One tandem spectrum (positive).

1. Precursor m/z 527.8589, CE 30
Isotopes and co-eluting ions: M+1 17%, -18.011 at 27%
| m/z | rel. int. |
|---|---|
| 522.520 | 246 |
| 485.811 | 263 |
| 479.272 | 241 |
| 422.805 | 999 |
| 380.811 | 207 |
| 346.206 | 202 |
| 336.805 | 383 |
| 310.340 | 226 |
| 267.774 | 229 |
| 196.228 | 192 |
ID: Likely inorganic or metal-containing ion. Observed at 2851 s.

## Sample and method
Study organism: Reticulitermes speratus
Instrument: Q Exactive
Run details: tissue: Queen food; organism: Reticulitermes speratus; isolate: QF_MT552
Accession: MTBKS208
